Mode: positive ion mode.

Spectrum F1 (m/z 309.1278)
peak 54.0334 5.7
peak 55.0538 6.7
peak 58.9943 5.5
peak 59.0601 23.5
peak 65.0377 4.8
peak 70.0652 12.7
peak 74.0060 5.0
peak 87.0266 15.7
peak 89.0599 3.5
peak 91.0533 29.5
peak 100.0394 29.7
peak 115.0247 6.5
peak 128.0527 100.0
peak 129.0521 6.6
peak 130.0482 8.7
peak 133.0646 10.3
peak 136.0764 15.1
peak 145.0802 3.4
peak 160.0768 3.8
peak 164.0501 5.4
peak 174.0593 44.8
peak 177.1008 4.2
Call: Likely benzylpenilloic acid, CC1(C)SC(CNC(=O)Cc2ccccc2)NC1C(=O)O (C15H20N2O3S, [M+H]+). Likely class: Carboxylic acids and derivatives. It comes off at 222 s.
Ranked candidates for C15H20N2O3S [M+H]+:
  0.75 benzylpenilloic acid, CC1(C)SC(CNC(=O)Cc2ccccc2)NC1C(=O)O
  0.25 not listed
Peak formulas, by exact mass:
  177.1008: C10H13N2O+ loss of C5H8O2S
  136.0764: C8H10NO+ (*NC(=O)Cc1ccccc1)
  133.0646: C9H9O+ loss of C6H12N2O2S
  128.0527: C6H10NS+ loss of C9H11NO3
  100.0394: C4H6NO2+
  91.0533: C7H7+ benzyl/tropylium
  87.0266: C4H7S+
  74.0060: C2H4NS+
  70.0652: C4H8N+
  65.0377: C5H5+
  59.0601: C2H7N2+
  58.9943: C2H3S+
  55.0538: C4H7+
  54.0334: C3H4N+

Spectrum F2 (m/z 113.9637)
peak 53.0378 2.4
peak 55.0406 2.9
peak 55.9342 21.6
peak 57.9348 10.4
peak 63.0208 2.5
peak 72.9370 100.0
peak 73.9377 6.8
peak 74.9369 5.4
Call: Reads as inorganic or metal-containing ion. It comes off at 220 s.

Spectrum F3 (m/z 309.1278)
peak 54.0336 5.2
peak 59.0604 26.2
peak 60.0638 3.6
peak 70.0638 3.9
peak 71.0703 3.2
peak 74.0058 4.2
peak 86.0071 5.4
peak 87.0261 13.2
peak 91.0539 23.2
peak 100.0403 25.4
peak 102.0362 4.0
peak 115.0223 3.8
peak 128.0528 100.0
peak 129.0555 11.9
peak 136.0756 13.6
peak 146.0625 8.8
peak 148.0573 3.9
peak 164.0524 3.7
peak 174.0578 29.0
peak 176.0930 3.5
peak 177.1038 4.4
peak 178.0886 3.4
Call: Likely benzylpenilloic acid, CC1(C)SC(CNC(=O)Cc2ccccc2)NC1C(=O)O (C15H20N2O3S, [M+H]+). Likely class: Carboxylic acids and derivatives. It comes off at 220 s.
Ranked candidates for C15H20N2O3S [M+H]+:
  0.75 benzylpenilloic acid, CC1(C)SC(CNC(=O)Cc2ccccc2)NC1C(=O)O
  0.25 not listed
Peak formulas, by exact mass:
  174.0578: C7H12NO2S+ (*CC1NC(C(=O)O)C(C)(C)S1)
  146.0625: C6H12NOS+ loss of C9H9NO2
  136.0756: C8H10NO+ (*NC(=O)Cc1ccccc1)
  128.0528: C6H10NS+ loss of C9H11NO3
  102.0362: C4H8NS+
  91.0539: C7H7+ benzyl/tropylium
  87.0261: C4H7S+
  74.0058: C2H4NS+
  59.0604: C2H7N2+
  54.0336: C3H4N+

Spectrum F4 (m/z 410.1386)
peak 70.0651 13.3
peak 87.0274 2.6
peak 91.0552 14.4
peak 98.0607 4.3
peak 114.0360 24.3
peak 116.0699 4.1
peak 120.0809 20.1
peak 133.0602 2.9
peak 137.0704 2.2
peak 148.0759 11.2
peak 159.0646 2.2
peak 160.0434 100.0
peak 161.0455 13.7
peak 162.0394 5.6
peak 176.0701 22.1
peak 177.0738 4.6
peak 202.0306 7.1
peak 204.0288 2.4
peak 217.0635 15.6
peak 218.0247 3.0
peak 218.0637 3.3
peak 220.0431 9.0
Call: C18H24N3O6S+; most likely C18H23N3O6S as [M+H]+. No structure assigned. Likely class: Carboxylic acids and derivatives. It comes off at 222 s.
Ranked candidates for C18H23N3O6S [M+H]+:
  0.22 CC1(C)SC(C(NC(=O)Cc2ccccc2)C(=O)NCC(=O)O)NC1C(=O)O (in silico)
  0.78 not listed
Peak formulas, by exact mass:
  220.0431: C11H10NO2S+ loss of C7H14N2O4
  202.0306: C11H8NOS+
  176.0701: C10H10NO2+
  162.0394: C5H8NO5+
  160.0434: C6H10NO2S+
  148.0759: C9H10NO+
  120.0809: C8H10N+
  116.0699: C5H10NO2+
  114.0360: C5H8NS+
  98.0607: C5H8NO+
  91.0552: C7H7+
  70.0651: C4H8N+

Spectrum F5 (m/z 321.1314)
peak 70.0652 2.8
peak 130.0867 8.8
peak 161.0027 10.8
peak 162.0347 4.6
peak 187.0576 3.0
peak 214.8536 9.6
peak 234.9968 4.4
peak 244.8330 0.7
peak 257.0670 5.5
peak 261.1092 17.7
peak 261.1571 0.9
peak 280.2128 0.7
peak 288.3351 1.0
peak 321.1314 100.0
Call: Neutral losses: C2H4O2 to 261.1092. By mass alone: 130.0867 C6H12NO2+, 70.0652 C4H8N+. Commonly read as 70.0652 (proline immonium), though other structures fit. It comes off at 220 s.

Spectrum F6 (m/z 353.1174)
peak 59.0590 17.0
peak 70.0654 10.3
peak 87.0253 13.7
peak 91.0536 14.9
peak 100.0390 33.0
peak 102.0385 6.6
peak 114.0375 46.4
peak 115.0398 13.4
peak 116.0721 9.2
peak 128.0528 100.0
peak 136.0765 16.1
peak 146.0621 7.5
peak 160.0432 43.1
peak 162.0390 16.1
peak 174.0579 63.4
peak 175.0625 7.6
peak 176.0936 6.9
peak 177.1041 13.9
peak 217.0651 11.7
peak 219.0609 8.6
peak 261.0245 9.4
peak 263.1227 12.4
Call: C16H21N2O5S+; most likely C16H20N2O5S as [M+H]+. No structure assigned. It comes off at 219 s.
Ranked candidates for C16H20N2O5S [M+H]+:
  0.40 Benzylpenicilloic acid, CC1(C)SC(C(NC(=O)Cc2ccccc2)C(=O)O)NC1C(=O)O
  0.14 CC1(C)C(C(=O)O)N2C(=O)C(NC(=O)Cc3ccccc3)C2[SH]1O
  0.46 not listed
Peak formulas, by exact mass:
  217.0651: C8H13N2O3S+ loss of C8H8O2
  174.0579: C7H12NO2S+ loss of C9H9NO3
  162.0390: C5H8NO5+ loss of C11H13NS
  160.0432: C6H10NO2S+ loss of C10H11NO3
  146.0621: C6H12NOS+
  136.0765: C8H10NO+
  128.0528: C6H10NS+
  114.0375: C5H8NS+
  100.0390: C4H6NO2+
  91.0536: C7H7+
  87.0253: C4H7S+
  70.0654: C4H8N+

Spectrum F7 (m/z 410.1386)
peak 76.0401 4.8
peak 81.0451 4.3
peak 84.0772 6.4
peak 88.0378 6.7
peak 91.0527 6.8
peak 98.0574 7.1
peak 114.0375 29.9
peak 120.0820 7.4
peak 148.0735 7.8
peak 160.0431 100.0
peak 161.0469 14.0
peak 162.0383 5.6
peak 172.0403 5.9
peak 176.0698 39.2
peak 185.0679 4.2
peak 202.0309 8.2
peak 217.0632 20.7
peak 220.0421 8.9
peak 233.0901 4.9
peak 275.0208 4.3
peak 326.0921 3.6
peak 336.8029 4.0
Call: C18H24N3O6S+; most likely C18H23N3O6S as [M+H]+. No structure assigned. Likely class: Carboxylic acids and derivatives. It comes off at 223 s.
Ranked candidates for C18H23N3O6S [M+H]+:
  0.22 CC1(C)SC(C(NC(=O)Cc2ccccc2)C(=O)NCC(=O)O)NC1C(=O)O (in silico)
  0.78 not listed
Peak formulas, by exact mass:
  233.0901: C12H13N2O3+ loss of C6H11NO3S
  220.0421: C11H10NO2S+ loss of C7H14N2O4
  202.0309: C11H8NOS+
  176.0698: C10H10NO2+
  162.0383: C5H8NO5+
  160.0431: C6H10NO2S+
  114.0375: C5H8NS+
  81.0451: C4H5N2+
  76.0401: C2H6NO2+

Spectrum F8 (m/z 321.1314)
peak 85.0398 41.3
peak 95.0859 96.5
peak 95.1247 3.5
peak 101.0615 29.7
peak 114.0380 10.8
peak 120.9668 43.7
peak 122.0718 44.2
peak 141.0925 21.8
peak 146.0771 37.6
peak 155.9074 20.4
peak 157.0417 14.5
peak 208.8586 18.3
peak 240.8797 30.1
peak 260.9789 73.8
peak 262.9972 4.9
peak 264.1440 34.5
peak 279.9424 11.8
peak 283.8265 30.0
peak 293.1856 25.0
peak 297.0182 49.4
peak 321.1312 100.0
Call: By mass alone: 95.0859 C7H11+, 85.0398 C3H5N2O+. It comes off at 221 s.

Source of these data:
Organism or sample type: Mus musculus
Instrument: 1200 series LC/MSD SL
Sample: material: co-culture of fallopian tube cells and ovarian tissue in agarose; extract: acetonitrile
Title: Norepinephrine extraction from mouse ovary
Accession: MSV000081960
